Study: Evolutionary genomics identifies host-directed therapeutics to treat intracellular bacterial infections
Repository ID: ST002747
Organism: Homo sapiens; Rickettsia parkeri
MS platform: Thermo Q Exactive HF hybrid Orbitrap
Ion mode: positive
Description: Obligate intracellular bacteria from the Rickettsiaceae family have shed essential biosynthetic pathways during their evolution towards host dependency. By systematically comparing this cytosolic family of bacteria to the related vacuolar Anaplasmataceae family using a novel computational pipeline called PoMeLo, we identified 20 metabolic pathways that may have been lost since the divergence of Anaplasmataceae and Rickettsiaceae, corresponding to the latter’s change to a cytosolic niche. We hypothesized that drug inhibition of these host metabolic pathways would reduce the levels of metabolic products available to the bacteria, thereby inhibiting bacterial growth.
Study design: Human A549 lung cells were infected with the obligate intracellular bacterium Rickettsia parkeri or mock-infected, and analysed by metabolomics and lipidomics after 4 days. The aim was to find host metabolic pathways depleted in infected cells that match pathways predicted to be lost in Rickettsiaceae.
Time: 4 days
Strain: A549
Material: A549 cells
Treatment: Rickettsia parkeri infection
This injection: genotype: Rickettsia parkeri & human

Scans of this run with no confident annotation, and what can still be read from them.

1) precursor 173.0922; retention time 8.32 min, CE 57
strong (>30%): 70.0653 [C4H8N+]
medium (5-30%): 173.0925 [precursor]
Annotation: Tentatively Glycyl-L-proline, NCC(=O)N1CCCC1C(=O)O or a related isomer (C7H12N2O3, [M+H]+). Class: Carboxylic acids and derivatives. A better scan would help confirm this. Estimated probability 0.54.
Chance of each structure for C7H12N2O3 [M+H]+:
  Glycyl-L-proline, NCC(=O)N1CCCC1C(=O)O 54%
  something else 46%

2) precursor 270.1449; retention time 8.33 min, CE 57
strong (>30%): 70.0652 [C4H8N+] 127.0866 [C6H11N2O+] 155.0815 [C7H11N2O2+]
medium (5-30%): 270.1433 [precursor]
weak (<5%): 116.0703 [C5H10NO2+] 213.1230
Annotation: [M+H]+ of C12H19N3O4; probably Gly-Pro-Pro, NCC(=O)N1CCCC1C(=O)N1CCCC1C(=O)O or a near isomer. Class: Polypeptides. Estimated probability 0.81.
Chance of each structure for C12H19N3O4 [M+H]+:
  Gly-Pro-Pro, NCC(=O)N1CCCC1C(=O)N1CCCC1C(=O)O 81%
  something else 19%

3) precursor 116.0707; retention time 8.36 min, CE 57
strong (>30%): 70.0652 [C4H8N+] 116.0707 [precursor]
medium (5-30%): 58.9951 72.0444 [C3H6NO+]
Annotation: C5H10NO2+; most likely C5H9NO2 as [M+H]+. No structure assigned. Class: Carboxylic acids and derivatives. Estimated probability 0.82.
Chance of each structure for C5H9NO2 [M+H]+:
  Proline, O=C(O)C1CCCN1 32%
  something else 68%

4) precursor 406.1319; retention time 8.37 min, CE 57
strong (>30%): 406.1319 [precursor]
weak (<5%): 116.1002 117.9694 120.9484 127.0257 [C5H5NO3+•] 203.0531 [C6H12NaO6+] 226.0689 [C8H13NNaO5+] 244.0792 [C8H15NNaO6+] 263.7946 305.0846 [C10H18NaO9+] 388.1197
Annotation: Tentatively Gal.beta.1-4GlcNAc, CC(=O)NC1C(O)OC(CO)C(OC2OC(CO)C(O)C(O)C2O)C1O or a related isomer (C14H25NO11, [M+Na]+). Class: Organooxygen compounds. Estimated probability 0.65.
Chance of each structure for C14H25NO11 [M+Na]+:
  Gal.beta.1-4GlcNAc, CC(=O)NC1C(O)OC(CO)C(OC2OC(CO)C(O)C(O)C2O)C1O 65%
  Glycan Lacto-N-biose, CC(=O)NC1C(O)OC(CO)C(O)C1OC1OC(CO)C(O)C(O)C1O 4%
  beta-Galp-(1->6)-GlcNAcp, CC(=O)NC1C(O)OC(COC2OC(CO)C(O)C(O)C2O)C(O)C1O 4%
  something else 27%

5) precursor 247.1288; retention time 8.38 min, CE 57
strong (>30%): 72.0809 [C4H10N+ valine immonium] 84.0444 [C4H6NO+] 118.0864 [C5H12NO2+ (piece *NC(C(=O)O)C(C)C)] 247.1289 [precursor]
medium (5-30%): 55.0545 [C4H7+] 56.0497 [C3H6N+] 130.0497 [C5H8NO3+ (piece *C(=O)CCC(N)C(=O)O)] 184.0968 [C9H14NO3+] 230.1017 [C10H16NO5+]
weak (<5%): 148.0605 156.1026 [C8H14NO2+]
Annotation: Likely gamma-glutamylvaline, CC(C)C(NC(=O)CCC(N)C(=O)O)C(=O)O (C10H18N2O5, [M+H]+). Class: Carboxylic acids and derivatives. Estimated probability 0.71.
Chance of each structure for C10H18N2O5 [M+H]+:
  gamma-glutamylvaline, CC(C)C(NC(=O)CCC(N)C(=O)O)C(=O)O 71%
  2-amino-5-[[(1S)-1-carboxybutyl]amino]-5-oxopentanoic acid, CCCC(NC(=O)CCC(N)C(=O)O)C(=O)O 4%
  something else 25%

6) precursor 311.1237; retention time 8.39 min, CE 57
strong (>30%): 84.0444 [C4H6NO+] 91.0544 [C7H7+] 136.0755 [C8H10NO+] 293.1134 [C14H17N2O5+]
medium (5-30%): 123.0447 [C7H7O2+] 247.1071 [C13H15N2O3+]
Annotation: [M+H]+ of C14H18N2O6; probably alpha-Glutamyl-Tyrosine, NC(CCC(=O)O)C(=O)NC(Cc1ccc(O)cc1)C(=O)O or a near isomer. Class: Carboxylic acids and derivatives. Estimated probability 0.87.
Chance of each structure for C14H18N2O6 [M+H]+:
  alpha-Glutamyl-Tyrosine, NC(CCC(=O)O)C(=O)NC(Cc1ccc(O)cc1)C(=O)O 87%
  something else 13%

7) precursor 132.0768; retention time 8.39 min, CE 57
strong (>30%): 90.0550 [C3H8NO2+] 132.0768 [precursor]
medium (5-30%): 86.0966
weak (<5%): 87.0553
Annotation: Likely Creatine, CN(CC(=O)O)C(=N)N (C4H9N3O2, [M+H]+). Class: Carboxylic acids and derivatives. Estimated probability 0.88.
Chance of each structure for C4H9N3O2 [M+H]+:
  Creatine, CN(CC(=O)O)C(=N)N 88%
  something else 12%

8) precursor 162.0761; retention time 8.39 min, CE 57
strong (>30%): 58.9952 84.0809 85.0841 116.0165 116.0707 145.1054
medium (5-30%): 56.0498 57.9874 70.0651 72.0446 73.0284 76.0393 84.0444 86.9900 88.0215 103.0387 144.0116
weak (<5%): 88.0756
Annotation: Composition C6H12NO4+; not identified further. A better scan would help confirm this. Much of the strong signal is not assigned to this ion. The spectrum may be mixed.

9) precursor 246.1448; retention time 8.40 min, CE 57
strong (>30%): 72.0809 [C4H10N+] 84.0444 [C4H6NO+] 130.0500 [C5H8NO3+] 147.0764 [C5H11N2O3+] 246.1444 [precursor]
medium (5-30%): 55.0545 [C4H7+] 56.0496 [C3H6N+] 101.0709 [C4H9N2O+] 229.1179 [C10H17N2O4+]
weak (<5%): 57.0574
Annotation: Tentatively H-Val-Gln-OH, CC(C)C(N)C(=O)NC(CCC(N)=O)C(=O)O or a related isomer (C10H19N3O4, [M+H]+). Class: Carboxylic acids and derivatives. Estimated probability 0.62.
Chance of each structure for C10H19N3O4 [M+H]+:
  H-Val-Gln-OH, CC(C)C(N)C(=O)NC(CCC(N)=O)C(=O)O 62%
  something else 38%

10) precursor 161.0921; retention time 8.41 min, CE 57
strong (>30%): 84.0808 [C5H10N+]
medium (5-30%): 56.0497 [C3H6N+] 144.1019
Annotation: Tentatively alanyl-L-alanine, CC(N)C(=O)NC(C)C(=O)O or a related isomer (C6H12N2O3, [M+H]+). Class: Carboxylic acids and derivatives. Estimated probability 0.57. The spectrum may be mixed.
Chance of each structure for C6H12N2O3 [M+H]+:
  alanyl-L-alanine, CC(N)C(=O)NC(C)C(=O)O 48%
  something else 52%

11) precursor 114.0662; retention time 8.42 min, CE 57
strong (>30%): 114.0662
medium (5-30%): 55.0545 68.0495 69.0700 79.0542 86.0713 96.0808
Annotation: Composition C4H8N3O+; not identified further. A better scan would help confirm this. The spectrum may be mixed.

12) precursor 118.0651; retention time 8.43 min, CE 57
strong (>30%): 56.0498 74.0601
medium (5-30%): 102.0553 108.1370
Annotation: Composition C8H8N+; not identified further. A better scan would help confirm this. Much of the strong signal is not assigned to this ion.

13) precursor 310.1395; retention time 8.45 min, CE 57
strong (>30%): 84.0444 [C4H6NO+] 91.0543 [C7H7+] 130.0499 [C5H8NO3+] 136.0757 [C8H10NO+] 147.0765 [C5H11N2O3+] 310.1388 [precursor]
medium (5-30%): 65.0388 [C5H5+] 107.0492 [C7H7O+] 119.0492 [C8H7O+] 181.0969 [C9H13N2O2+] 276.0869 293.1132 [C14H17N2O5+]
weak (<5%): 102.9484 104.9089 109.0298
Annotation: [M+H]+ of C14H19N3O5; probably tyrosylglutamine, NC(=O)CCC(NC(=O)C(N)Cc1ccc(O)cc1)C(=O)O or a near isomer. Class: Carboxylic acids and derivatives. Estimated probability 0.76.
Chance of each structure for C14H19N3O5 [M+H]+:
  tyrosylglutamine, NC(=O)CCC(NC(=O)C(N)Cc1ccc(O)cc1)C(=O)O 76%
  something else 24%

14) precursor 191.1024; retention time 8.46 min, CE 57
strong (>30%): 74.0601 [C3H8NO+]
medium (5-30%): 56.0497 [C3H6N+] 191.1025 [precursor]
weak (<5%): 57.0338 58.0653 84.0444 [C4H6NO+] 90.0548 173.0918
Annotation: Tentatively H-thr-ala-oh, CC(NC(=O)C(N)C(C)O)C(=O)O or a related isomer (C7H14N2O4, [M+H]+). Class: Carboxylic acids and derivatives. Estimated probability 0.65.
Chance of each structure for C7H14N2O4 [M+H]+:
  H-thr-ala-oh, CC(NC(=O)C(N)C(C)O)C(=O)O 65%
  something else 35%

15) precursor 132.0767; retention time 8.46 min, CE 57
strong (>30%): 90.0550 [C3H8NO2+] 132.0768 [precursor]
medium (5-30%): 86.0963
weak (<5%): 87.0553
Annotation: Likely Creatine, CN(CC(=O)O)C(=N)N (C4H9N3O2, [M+H]+). Class: Carboxylic acids and derivatives. Estimated probability 0.88.
Chance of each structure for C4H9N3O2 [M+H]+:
  Creatine, CN(CC(=O)O)C(=N)N 88%
  something else 12%

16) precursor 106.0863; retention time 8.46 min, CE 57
strong (>30%): 70.0652 [C4H8N+] 88.0757 [C4H10NO+] 106.0863 [precursor]
weak (<5%): 67.0891
Annotation: C4H12NO2+; most likely C4H11NO2 as [M+H]+. No structure assigned. Estimated probability 0.81.
Chance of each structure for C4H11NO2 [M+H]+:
  Diethanolamine, OCCNCCO 32%
  1-[hydroxy(methyl)amino]propan-2-ol, CC(O)CN(C)O 8%
  1-aminobutane-1,3-diol, CC(O)CC(N)O 7%
  something else 53%

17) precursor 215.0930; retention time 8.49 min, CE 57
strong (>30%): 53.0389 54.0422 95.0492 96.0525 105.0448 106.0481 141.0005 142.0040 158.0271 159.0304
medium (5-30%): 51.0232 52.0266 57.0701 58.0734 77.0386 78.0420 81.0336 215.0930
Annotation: Precursor loses C4H8 to 159.0304. Fragments with one fitting formula: 105.0448 C6H5N2+, 95.0492 C6H7O+, 81.0336 C5H5O+, 77.0386 C6H5+, 57.0701 C4H9+, 53.0389 C4H5+, 51.0232 C4H3+. Formula: undetermined. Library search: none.

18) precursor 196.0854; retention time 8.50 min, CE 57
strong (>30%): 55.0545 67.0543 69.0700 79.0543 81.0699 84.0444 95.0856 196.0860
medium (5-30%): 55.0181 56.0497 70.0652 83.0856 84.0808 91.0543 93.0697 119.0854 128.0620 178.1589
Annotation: Fragments with one fitting formula: 119.0854 C9H11+, 93.0697 C7H9+, 91.0543 C7H7+, 84.0808 C5H10N+, 79.0543 C6H7+, 70.0652 C4H8N+, 67.0543 C5H7+, 56.0497 C3H6N+, 55.0545 C4H7+. Commonly read as 91.0543 (benzyl or tropylium), 84.0808 (lysine or pipecolate immonium), 70.0652 (proline immonium), though other structures fit. Formula: undetermined. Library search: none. The spectrum may be mixed.

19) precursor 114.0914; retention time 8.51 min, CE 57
strong (>30%): 114.0913 [precursor]
medium (5-30%): 55.0544 [C4H7+] 69.0698 [C5H9+] 79.0542 [C6H7+] 96.0809 [C6H10N+]
weak (<5%): 68.0496 [C4H6N+] 86.0715
Annotation: Likely Caprolactam, OC1=NCCCCC1 (C6H11NO, [M+H]+). Estimated probability 0.70. The spectrum may be mixed.
Chance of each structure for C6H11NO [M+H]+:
  Caprolactam, OC1=NCCCCC1 70%
  Cyclohexanone oxime, ON=C1CCCCC1 7%
  something else 23%

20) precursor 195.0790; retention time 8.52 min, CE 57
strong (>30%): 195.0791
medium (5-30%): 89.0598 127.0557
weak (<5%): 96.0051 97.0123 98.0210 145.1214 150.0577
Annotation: Precursor loses CH3NO to 150.0577. Fragments with one fitting formula: 89.0598 C4H9O2+. Commonly read as 89.0598 (polyethylene glycol unit), though other structures fit. Formula: undetermined. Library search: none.

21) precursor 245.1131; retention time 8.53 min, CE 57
strong (>30%): 70.0652 [C4H8N+] 245.1133 [precursor]
Annotation: [M+H]+ of C10H16N2O5; probably Prolylglutamic acid, O=C(O)CCC(NC(=O)C1CCCN1)C(=O)O or a near isomer. Class: Carboxylic acids and derivatives. Estimated probability 0.80.
Chance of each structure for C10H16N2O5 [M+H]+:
  Prolylglutamic acid, O=C(O)CCC(NC(=O)C1CCCN1)C(=O)O 80%
  something else 20%

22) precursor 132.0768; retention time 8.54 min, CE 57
strong (>30%): 90.0550 [C3H8NO2+] 132.0768 [precursor]
medium (5-30%): 86.0965 87.0552 [C3H7N2O+]
Annotation: Likely Creatine, CN(CC(=O)O)C(=N)N (C4H9N3O2, [M+H]+). Class: Carboxylic acids and derivatives. Estimated probability 0.88.
Chance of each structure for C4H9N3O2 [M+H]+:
  Creatine, CN(CC(=O)O)C(=N)N 88%
  something else 12%

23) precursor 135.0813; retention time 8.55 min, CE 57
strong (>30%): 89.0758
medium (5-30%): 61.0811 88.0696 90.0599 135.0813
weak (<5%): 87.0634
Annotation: Precursor loses CH2O2 to 89.0758, C2H2O3 to 61.0811. Formula: undetermined. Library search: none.

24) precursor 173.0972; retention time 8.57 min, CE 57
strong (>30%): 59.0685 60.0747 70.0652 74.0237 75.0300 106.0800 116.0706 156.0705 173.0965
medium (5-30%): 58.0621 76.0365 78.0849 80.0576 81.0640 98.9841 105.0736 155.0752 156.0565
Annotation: Precursor loses NH3 to 156.0705. Formula: undetermined. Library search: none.

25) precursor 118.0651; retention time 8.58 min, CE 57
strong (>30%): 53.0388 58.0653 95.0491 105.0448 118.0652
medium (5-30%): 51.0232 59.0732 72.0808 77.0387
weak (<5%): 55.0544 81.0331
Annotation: Composition C8H8N+; not identified further.
